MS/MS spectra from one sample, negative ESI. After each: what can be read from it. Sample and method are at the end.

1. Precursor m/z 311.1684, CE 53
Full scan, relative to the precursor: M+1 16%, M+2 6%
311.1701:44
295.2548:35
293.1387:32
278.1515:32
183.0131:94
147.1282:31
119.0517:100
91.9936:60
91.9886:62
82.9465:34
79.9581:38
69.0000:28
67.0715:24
Best ion formula, uncertain: C17H27O3S-. Eluted at 29.8 min.

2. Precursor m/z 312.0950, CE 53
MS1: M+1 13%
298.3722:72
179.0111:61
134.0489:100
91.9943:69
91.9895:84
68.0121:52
Best ion formula, uncertain: C11H14N5O6-. This scan alone may not settle the call. Eluted at 29.8 min.

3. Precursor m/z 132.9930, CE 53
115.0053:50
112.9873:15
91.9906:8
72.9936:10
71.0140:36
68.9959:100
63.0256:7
By mass alone: 71.0140 C3H3O2-. Formula: undetermined. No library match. The spectrum may be mixed. Eluted at 29.9 min.

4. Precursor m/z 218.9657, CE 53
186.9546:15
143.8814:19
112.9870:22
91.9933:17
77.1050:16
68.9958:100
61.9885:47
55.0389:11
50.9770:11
Best ion formula, uncertain: C3H2ClF6O2-. This scan alone may not settle the call. Much of the strong signal is not assigned to this ion. Eluted at 29.9 min.

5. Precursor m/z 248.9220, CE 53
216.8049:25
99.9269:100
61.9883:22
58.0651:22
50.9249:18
Likely inorganic or metal-containing ion. Eluted at 29.9 min.

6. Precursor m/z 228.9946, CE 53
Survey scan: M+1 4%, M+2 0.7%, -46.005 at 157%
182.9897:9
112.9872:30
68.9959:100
Best ion formula, uncertain: C4H3F6O4-. Eluted at 29.9 min.
Assigned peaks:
68.9959 CF3-
182.9897 C3HF6O2-

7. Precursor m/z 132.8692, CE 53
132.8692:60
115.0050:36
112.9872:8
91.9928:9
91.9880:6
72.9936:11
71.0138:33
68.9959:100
Formula: undetermined. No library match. The spectrum may be mixed. Eluted at 29.9 min.

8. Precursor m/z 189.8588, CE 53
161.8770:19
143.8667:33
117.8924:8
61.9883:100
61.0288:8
Likely inorganic or metal-containing ion. This scan alone may not settle the call. Eluted at 30.0 min.

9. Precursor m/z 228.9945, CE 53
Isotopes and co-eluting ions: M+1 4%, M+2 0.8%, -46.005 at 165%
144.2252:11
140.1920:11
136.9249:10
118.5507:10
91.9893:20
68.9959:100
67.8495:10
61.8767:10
The ion is C4H3F6O4-. Class: Organooxygen compounds. This scan alone may not settle the call. Eluted at 30.0 min.
Assigned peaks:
68.9959 CF3-

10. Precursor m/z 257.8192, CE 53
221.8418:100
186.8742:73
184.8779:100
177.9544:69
Likely inorganic or metal-containing ion. Eluted at 30.0 min.

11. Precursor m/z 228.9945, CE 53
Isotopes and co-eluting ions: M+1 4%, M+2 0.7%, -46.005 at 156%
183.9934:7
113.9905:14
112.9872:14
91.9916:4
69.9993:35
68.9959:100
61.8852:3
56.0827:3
The ion is C4H3F6O4-. This scan alone may not settle the call. Eluted at 30.0 min.
Assigned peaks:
68.9959 CF3-

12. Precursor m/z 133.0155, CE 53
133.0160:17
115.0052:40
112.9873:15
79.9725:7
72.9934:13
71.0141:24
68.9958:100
Best ion formula, uncertain: C5HN4O-. This scan alone may not settle the call. Much of the strong signal is not assigned to this ion. The spectrum may be mixed. Eluted at 30.1 min.

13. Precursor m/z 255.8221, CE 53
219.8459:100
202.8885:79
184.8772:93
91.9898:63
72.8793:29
Likely inorganic or metal-containing ion. Eluted at 30.1 min.

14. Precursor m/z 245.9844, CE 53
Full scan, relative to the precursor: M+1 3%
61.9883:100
Candidate ion formulas, none certain: C4H9NO7PS- 0.18. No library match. Eluted at 30.1 min.

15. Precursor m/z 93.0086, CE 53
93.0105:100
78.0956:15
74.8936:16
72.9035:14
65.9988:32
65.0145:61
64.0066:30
Losses from the precursor: HCN to 65.9988, CO to 65.0145. Formula: undetermined. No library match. The spectrum may be mixed. Eluted at 30.2 min.

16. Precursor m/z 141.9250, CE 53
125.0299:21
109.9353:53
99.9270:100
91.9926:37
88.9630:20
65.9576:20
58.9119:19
Likely inorganic or metal-containing ion. This scan alone may not settle the call. Eluted at 30.2 min.

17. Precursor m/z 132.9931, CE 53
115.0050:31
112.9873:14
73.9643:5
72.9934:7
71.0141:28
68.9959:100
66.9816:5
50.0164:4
By mass alone: 71.0141 C3H3O2-. Formula: undetermined. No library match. The spectrum may be mixed. Eluted at 30.3 min.

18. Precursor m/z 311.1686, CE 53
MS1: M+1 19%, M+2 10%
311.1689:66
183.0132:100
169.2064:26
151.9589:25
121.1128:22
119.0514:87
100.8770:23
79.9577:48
The ion is C17H27O3S-. This scan alone may not settle the call. Eluted at 30.3 min.

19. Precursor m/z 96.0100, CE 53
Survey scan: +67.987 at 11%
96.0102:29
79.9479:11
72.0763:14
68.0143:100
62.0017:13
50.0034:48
Losses from the precursor: CO to 68.0143, CH2O2 to 50.0034. By mass alone: 68.0143 C3H2NO-. Formula: undetermined. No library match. Eluted at 30.3 min.

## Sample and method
Organism: Mus musculus
Mass spectrometer: Thermo Q Exactive Orbitrap
Study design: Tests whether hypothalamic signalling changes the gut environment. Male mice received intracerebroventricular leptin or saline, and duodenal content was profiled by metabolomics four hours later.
Sample metadata: material: duodenum intestinal content; chromatography: HILIC; Merck SeQuant ZIC-HILIC (150 x 2.1 mm, 5 µm)
Data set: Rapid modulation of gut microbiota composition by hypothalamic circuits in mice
